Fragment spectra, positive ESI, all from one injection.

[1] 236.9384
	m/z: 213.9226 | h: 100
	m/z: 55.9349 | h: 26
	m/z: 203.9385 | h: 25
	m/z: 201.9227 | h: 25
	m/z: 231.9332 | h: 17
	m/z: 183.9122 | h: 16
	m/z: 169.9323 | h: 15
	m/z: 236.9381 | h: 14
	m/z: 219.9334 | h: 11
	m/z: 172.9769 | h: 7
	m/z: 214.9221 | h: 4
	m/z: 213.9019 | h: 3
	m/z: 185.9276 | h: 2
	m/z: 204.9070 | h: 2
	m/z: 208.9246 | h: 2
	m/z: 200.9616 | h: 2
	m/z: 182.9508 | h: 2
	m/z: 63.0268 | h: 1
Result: Likely inorganic or metal-containing ion. tR 401 s.

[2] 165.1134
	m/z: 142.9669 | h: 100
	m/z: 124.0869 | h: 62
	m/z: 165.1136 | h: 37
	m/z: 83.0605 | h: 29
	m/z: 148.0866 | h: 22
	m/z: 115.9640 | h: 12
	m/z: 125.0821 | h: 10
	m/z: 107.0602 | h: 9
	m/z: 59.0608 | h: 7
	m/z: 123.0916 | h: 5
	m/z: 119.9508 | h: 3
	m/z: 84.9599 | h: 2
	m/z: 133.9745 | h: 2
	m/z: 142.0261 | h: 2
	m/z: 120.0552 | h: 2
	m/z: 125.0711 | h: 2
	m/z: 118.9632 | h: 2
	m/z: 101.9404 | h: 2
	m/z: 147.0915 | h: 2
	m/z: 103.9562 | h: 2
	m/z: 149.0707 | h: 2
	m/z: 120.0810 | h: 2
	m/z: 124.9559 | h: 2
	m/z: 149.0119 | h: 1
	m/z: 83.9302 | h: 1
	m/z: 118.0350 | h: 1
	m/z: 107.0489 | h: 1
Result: Composition C8H13N4+; not identified further. tR 401 s.
Fragment ions: 59.0608: C2H7N2+; 83.0605: C4H7N2+ (loss of C4H6N2); 107.0602: C6H7N2+ (loss of C2H6N2); 123.0916: C7H11N2+ (loss of CH2N2); 124.0869: C6H10N3+ (loss of C2H3N); 125.0821: C5H9N4+ (loss of C3H4); 148.0866: C8H10N3+ (loss of NH3); 165.1136: C8H13N4+ (precursor)

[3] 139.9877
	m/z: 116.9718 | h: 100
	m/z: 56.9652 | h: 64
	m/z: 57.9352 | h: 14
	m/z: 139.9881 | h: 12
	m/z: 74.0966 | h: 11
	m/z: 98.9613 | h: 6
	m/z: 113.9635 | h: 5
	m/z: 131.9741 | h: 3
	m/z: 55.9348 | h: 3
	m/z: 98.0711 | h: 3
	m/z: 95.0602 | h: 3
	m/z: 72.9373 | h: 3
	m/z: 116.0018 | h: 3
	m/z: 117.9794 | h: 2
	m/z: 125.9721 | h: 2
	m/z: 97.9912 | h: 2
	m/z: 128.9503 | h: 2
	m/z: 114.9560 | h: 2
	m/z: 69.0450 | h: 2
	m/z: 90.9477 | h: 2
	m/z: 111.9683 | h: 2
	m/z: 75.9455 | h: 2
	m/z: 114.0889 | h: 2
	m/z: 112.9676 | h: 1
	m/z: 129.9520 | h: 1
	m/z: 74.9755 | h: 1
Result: Likely inorganic or metal-containing ion. tR 401 s.

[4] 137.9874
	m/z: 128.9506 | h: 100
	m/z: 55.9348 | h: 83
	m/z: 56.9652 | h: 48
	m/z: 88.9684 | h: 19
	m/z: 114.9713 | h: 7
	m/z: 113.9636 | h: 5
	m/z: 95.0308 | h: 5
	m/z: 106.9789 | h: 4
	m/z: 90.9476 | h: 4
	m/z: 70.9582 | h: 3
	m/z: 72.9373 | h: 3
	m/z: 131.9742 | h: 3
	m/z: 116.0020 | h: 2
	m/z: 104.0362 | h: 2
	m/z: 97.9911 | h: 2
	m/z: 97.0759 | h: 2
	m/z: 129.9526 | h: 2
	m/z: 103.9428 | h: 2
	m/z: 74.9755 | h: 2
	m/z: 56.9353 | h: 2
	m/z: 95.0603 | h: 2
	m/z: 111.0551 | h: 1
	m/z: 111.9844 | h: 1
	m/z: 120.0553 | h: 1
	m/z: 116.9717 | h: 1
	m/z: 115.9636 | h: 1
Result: Likely inorganic or metal-containing ion. tR 402 s.

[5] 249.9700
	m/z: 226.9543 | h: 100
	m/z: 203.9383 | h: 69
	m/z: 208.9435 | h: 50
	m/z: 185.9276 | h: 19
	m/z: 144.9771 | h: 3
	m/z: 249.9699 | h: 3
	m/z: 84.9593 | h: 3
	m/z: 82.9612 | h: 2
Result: Likely inorganic or metal-containing ion. tR 403 s.

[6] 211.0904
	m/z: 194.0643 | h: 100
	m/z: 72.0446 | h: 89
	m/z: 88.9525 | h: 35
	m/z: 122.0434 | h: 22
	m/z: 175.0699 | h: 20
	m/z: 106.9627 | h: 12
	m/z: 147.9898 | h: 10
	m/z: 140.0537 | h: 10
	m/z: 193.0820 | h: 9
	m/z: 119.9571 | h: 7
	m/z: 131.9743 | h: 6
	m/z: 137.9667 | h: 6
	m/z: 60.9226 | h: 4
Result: Losses from the precursor: NH3 to 194.0643, 2 H2O to 175.0699. tR 404 s.

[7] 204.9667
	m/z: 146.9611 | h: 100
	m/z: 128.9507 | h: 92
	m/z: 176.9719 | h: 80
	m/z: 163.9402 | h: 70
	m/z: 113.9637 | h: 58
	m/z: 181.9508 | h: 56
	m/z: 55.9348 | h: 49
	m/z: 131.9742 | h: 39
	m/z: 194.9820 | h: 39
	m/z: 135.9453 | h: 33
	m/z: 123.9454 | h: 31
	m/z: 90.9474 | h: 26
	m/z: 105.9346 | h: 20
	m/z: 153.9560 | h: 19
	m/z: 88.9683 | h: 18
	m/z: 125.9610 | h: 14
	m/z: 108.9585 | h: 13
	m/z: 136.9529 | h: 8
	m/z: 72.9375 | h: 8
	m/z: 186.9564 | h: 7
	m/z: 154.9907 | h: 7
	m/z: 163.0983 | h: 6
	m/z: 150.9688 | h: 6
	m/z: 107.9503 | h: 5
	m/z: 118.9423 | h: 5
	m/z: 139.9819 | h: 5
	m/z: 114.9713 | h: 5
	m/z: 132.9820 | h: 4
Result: Likely inorganic or metal-containing ion. tR 404 s.

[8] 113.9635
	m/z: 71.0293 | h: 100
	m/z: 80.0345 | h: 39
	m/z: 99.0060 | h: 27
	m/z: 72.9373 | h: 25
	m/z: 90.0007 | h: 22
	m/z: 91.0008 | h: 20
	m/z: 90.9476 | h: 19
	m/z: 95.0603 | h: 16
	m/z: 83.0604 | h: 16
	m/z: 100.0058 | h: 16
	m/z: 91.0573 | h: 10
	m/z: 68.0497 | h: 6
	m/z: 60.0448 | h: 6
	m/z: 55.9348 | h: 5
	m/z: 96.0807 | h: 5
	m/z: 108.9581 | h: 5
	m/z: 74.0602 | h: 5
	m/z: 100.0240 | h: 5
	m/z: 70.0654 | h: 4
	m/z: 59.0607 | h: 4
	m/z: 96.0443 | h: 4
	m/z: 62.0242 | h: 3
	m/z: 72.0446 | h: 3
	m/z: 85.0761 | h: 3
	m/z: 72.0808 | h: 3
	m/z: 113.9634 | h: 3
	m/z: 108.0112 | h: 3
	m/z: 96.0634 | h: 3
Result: No confident match or formula. tR 405 s.

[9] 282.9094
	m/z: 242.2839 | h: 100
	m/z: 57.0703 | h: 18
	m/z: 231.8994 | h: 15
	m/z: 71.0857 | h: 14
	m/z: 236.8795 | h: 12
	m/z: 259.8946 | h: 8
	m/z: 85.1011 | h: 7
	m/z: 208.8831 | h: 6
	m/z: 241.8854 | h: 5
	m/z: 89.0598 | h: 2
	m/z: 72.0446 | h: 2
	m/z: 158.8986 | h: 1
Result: Likely inorganic or metal-containing ion. This scan alone may not settle the call. tR 405 s.

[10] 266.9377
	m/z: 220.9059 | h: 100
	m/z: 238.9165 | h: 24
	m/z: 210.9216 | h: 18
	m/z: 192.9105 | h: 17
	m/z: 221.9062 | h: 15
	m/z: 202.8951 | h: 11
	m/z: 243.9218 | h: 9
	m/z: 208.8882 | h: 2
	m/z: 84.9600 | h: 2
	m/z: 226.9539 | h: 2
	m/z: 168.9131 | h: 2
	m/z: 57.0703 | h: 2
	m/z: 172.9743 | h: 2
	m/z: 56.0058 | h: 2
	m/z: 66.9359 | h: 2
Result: Likely inorganic or metal-containing ion. tR 407 s.

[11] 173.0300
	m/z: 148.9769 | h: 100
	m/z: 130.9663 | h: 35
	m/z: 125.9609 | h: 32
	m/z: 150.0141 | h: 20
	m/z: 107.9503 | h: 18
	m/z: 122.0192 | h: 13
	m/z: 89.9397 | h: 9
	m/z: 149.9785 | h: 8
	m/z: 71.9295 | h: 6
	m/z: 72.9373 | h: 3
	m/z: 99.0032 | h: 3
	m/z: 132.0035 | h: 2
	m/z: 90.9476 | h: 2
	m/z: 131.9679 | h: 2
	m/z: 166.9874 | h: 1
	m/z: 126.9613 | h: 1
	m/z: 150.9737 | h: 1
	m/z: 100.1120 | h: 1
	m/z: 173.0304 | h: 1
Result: Likely inorganic or metal-containing ion. tR 409 s.

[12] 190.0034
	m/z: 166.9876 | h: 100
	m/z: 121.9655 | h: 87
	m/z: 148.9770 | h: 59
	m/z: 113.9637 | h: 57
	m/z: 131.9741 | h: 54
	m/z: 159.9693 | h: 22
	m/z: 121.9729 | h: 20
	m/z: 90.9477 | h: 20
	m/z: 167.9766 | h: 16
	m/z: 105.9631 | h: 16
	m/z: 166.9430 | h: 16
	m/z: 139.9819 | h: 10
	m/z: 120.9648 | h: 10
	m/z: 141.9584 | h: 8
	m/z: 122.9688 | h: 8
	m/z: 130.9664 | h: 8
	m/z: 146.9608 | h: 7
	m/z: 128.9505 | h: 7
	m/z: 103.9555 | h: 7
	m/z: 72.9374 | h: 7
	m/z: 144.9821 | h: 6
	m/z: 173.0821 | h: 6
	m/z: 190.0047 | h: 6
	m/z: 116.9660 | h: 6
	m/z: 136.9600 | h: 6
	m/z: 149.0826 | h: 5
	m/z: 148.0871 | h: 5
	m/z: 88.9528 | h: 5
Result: Likely inorganic or metal-containing ion. tR 409 s.

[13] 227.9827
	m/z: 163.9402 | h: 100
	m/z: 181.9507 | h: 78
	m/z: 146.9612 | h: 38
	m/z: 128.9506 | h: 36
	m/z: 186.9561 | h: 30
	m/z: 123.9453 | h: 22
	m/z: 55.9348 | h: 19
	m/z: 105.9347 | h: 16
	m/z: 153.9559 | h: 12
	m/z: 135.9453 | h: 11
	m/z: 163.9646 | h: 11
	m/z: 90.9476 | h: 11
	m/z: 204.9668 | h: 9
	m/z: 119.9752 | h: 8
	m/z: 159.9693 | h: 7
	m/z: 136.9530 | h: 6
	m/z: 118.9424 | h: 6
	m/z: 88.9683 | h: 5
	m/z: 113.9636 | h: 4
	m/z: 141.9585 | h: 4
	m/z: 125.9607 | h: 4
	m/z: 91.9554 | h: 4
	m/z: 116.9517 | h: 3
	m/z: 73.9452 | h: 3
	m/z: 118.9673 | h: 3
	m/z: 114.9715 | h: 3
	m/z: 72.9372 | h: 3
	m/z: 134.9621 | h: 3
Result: Likely inorganic or metal-containing ion. tR 409 s.

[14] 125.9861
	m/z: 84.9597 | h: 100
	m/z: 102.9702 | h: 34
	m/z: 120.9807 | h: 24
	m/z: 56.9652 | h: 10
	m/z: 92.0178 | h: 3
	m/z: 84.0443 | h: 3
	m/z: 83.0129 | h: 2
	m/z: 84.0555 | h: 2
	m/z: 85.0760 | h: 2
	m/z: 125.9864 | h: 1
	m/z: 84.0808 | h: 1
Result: Probably not a sample metabolite as such: calcium adduct ion, CaC3H4NO2+. tR 410 s.

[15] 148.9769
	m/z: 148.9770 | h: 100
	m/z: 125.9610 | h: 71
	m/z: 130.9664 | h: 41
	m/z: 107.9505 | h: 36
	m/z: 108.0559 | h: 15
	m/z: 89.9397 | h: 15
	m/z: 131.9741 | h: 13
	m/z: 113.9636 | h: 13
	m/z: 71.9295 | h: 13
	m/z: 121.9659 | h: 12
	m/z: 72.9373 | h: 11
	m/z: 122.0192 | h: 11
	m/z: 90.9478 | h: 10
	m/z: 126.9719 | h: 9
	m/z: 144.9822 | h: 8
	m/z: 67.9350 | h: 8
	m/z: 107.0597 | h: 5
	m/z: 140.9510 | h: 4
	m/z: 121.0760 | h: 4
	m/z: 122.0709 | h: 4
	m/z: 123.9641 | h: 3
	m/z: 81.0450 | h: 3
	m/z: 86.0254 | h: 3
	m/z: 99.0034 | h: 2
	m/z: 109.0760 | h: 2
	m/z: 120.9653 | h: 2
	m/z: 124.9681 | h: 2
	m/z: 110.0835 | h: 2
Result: Likely inorganic or metal-containing ion. tR 411 s.

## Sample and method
Mass spectrometer: Q Exactive
This injection: run type: blank; method: Luna 1.6 um C18 PS
Project: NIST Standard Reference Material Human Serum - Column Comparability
